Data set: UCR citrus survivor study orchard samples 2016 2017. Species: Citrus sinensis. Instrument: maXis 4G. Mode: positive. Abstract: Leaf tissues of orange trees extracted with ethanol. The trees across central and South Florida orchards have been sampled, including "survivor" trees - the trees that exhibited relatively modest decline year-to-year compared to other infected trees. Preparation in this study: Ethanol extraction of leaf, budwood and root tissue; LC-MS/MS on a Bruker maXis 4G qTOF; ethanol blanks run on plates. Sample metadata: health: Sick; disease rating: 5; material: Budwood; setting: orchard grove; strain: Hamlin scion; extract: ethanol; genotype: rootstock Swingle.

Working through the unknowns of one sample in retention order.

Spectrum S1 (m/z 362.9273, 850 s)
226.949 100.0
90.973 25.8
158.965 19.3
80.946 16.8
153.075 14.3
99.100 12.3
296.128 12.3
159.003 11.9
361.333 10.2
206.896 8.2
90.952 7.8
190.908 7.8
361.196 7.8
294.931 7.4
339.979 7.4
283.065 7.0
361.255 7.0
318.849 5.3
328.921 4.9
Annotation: Likely inorganic or metal-containing ion. This scan alone may not settle the call.

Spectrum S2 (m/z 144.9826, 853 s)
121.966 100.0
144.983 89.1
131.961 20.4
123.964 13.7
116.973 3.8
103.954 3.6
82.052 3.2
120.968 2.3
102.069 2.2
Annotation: Likely inorganic or metal-containing ion.

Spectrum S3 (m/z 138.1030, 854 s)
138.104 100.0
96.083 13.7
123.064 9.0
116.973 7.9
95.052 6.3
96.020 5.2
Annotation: Tentative composition C7H12N3+. This scan alone may not settle the call.

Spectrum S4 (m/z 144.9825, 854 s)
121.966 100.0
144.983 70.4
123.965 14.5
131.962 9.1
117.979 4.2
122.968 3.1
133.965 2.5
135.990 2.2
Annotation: Likely inorganic or metal-containing ion.

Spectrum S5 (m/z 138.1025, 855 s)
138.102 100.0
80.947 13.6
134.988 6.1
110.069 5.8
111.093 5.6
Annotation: C7H12N3+; most likely C7H11N3 as [M+H]+. No structure assigned.

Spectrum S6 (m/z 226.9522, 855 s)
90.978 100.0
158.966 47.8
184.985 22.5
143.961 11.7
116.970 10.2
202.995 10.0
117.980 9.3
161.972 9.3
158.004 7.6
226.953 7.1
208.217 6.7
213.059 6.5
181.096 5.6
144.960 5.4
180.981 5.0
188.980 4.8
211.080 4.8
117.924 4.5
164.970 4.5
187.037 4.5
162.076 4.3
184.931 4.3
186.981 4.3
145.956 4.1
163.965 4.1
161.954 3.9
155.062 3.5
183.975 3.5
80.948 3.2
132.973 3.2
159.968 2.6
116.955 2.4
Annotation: Likely inorganic or metal-containing ion.

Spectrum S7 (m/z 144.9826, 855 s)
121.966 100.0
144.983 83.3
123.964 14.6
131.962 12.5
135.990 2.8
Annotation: Likely inorganic or metal-containing ion.

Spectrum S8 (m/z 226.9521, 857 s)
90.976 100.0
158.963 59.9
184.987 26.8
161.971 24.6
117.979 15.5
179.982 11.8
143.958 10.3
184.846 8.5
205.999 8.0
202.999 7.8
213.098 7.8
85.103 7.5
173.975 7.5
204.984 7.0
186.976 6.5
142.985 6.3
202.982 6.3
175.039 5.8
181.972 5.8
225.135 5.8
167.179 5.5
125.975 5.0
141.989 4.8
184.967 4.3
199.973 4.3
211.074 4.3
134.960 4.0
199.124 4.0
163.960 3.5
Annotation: Likely inorganic or metal-containing ion.

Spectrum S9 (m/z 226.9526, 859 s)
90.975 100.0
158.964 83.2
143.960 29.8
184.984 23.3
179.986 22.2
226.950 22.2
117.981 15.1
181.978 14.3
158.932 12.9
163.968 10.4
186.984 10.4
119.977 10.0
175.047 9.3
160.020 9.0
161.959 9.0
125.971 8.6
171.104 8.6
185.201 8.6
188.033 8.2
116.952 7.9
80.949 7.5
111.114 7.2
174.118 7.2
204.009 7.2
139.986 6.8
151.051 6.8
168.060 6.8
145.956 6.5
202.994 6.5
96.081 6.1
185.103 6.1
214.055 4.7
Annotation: Likely inorganic or metal-containing ion.

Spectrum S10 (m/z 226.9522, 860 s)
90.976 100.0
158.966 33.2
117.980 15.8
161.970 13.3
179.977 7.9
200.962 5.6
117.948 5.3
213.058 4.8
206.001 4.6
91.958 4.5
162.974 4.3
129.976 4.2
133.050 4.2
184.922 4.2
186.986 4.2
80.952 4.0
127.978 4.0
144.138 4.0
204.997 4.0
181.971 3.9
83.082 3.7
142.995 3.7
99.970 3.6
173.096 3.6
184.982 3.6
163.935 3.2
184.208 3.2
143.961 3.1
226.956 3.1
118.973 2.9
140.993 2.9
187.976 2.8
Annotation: Likely inorganic or metal-containing ion.

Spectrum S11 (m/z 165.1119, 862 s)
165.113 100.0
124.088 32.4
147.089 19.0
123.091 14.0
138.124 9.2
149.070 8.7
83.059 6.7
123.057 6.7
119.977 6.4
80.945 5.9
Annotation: Tentative composition C8H13N4+. This scan alone may not settle the call.

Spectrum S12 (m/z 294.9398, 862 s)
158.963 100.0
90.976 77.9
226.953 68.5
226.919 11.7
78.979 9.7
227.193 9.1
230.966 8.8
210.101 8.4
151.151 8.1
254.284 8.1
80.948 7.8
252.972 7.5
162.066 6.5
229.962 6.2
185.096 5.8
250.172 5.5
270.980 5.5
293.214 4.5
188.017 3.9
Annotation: Probably not a sample metabolite as such: salt cluster ion, C4O4F6Na3+.

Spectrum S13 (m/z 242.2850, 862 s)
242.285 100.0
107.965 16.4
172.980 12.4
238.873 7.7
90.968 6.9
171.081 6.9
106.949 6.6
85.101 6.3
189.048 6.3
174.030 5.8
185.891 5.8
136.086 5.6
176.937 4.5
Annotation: Tentative composition C16H36N+. This scan alone may not settle the call.

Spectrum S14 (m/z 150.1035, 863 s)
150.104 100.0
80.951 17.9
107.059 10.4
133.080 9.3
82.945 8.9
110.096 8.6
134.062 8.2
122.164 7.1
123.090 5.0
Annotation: Tentative composition C8H12N3+. This scan alone may not settle the call.

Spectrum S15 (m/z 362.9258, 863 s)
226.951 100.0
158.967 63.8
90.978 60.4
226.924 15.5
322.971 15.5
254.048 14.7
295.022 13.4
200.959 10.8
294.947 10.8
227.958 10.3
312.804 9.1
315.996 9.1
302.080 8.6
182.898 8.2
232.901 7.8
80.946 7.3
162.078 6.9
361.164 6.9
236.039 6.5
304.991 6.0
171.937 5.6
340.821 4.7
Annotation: Likely inorganic or metal-containing ion.

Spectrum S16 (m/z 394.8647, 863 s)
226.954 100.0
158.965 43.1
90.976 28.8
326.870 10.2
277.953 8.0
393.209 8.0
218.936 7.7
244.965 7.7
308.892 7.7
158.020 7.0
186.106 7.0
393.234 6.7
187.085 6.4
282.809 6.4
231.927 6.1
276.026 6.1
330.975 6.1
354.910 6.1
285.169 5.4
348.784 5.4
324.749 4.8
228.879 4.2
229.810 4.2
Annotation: Likely inorganic or metal-containing ion.
